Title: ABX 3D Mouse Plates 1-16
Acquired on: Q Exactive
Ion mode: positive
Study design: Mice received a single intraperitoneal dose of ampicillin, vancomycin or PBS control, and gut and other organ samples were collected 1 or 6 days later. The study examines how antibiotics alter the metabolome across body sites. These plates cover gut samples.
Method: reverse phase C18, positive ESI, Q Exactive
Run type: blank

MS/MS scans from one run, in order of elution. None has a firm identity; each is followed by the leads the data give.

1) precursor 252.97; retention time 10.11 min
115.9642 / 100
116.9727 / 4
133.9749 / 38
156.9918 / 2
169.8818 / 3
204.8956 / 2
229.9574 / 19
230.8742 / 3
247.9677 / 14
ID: Reads as inorganic or metal-containing ion.

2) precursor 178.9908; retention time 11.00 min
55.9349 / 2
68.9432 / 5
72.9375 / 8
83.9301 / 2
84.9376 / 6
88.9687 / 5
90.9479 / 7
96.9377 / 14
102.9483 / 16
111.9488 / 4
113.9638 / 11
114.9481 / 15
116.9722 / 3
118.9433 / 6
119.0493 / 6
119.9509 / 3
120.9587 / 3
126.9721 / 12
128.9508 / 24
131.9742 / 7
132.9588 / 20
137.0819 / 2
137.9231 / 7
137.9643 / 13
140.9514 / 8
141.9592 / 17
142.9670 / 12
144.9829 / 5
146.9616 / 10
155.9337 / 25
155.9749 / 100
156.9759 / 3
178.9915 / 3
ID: Reads as inorganic or metal-containing ion.

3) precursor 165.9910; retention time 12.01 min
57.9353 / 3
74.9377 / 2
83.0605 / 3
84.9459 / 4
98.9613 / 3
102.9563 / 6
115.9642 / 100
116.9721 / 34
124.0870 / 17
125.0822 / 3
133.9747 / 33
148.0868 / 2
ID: Reads as inorganic or metal-containing ion.

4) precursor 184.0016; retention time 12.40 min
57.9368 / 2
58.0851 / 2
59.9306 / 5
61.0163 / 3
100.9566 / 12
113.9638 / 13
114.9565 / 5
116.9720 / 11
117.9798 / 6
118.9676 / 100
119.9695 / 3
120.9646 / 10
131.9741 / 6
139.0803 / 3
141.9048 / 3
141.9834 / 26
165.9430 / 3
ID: Reads as inorganic or metal-containing ion.

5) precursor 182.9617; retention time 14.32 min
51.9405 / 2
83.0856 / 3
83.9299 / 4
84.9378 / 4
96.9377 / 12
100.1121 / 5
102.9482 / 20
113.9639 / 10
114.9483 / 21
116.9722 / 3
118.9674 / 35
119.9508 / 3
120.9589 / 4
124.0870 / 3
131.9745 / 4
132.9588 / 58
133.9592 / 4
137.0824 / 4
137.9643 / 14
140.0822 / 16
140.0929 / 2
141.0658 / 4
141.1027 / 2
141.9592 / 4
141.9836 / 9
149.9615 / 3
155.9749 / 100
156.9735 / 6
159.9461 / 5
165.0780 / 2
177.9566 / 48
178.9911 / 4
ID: Reads as inorganic or metal-containing ion.

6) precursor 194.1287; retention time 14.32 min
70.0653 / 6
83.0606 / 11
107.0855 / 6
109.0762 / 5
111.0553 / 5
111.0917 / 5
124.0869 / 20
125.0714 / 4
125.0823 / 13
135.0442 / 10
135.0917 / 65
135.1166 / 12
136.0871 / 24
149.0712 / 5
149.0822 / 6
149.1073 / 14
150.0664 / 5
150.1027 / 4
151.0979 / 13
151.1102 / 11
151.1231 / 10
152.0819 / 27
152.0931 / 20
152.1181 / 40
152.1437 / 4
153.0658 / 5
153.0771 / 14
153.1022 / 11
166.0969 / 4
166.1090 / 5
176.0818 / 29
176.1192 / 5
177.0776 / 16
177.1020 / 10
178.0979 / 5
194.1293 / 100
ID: Not annotated.

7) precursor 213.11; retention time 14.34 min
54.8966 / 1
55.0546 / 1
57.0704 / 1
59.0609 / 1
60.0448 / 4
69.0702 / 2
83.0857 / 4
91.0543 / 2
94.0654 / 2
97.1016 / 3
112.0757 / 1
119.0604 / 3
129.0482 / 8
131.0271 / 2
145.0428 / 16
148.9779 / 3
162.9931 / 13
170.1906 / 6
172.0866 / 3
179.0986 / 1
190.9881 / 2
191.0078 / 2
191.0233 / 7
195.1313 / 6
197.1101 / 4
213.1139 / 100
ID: Not annotated.

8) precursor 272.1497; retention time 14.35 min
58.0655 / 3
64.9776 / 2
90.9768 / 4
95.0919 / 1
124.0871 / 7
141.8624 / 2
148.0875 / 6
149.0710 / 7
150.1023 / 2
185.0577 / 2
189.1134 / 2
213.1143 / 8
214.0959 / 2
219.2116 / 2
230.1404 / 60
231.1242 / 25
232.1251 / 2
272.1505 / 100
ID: Unknown.

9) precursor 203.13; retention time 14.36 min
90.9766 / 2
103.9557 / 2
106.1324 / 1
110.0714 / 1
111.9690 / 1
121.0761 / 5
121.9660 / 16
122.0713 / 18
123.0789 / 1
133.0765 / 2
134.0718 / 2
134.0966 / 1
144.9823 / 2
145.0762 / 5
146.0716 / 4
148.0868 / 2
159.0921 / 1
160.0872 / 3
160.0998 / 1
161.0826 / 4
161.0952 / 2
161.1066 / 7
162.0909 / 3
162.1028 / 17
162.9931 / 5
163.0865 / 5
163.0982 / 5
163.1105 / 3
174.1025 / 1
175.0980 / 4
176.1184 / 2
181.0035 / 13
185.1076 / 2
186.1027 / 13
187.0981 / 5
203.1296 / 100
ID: No annotation.

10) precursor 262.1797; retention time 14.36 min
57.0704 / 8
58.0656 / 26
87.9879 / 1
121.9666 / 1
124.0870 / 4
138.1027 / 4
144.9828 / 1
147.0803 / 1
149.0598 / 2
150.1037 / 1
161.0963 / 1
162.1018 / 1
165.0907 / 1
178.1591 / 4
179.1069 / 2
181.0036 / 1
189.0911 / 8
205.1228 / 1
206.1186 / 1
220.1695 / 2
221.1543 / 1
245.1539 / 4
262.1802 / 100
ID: Unknown.

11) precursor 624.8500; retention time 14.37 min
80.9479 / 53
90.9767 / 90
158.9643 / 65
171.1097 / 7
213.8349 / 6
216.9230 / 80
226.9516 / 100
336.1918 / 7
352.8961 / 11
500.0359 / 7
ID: Reads as inorganic or metal-containing ion.

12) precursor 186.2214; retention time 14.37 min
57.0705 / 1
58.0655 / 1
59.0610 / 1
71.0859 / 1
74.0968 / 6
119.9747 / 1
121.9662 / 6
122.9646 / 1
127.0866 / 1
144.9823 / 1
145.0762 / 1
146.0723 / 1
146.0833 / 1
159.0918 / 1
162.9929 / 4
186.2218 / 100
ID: No confident match or formula.

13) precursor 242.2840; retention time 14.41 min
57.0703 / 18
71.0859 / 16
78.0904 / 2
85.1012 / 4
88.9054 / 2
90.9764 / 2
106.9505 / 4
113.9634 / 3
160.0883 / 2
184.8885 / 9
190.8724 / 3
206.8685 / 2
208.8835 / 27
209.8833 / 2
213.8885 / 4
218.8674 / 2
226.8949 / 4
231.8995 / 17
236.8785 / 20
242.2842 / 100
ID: No confident match or formula.

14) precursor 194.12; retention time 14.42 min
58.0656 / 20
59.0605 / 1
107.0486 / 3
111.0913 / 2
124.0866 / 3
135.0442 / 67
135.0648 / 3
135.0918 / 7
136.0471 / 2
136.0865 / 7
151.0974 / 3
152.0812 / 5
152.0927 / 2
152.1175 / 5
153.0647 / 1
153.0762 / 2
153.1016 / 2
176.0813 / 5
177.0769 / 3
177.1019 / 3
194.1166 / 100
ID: Unassigned.

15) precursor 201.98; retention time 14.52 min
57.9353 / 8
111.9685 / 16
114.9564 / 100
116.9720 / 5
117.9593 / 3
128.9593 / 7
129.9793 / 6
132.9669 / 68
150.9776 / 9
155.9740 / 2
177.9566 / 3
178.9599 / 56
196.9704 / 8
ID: Reads as inorganic or metal-containing ion.

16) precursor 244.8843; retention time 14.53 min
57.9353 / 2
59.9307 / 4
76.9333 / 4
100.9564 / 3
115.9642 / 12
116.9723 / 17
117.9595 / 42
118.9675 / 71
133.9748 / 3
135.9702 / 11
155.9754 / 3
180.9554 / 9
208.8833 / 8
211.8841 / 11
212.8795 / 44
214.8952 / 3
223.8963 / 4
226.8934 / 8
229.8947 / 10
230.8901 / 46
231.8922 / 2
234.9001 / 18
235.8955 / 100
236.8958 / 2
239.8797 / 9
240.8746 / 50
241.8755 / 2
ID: Reads as inorganic or metal-containing ion.
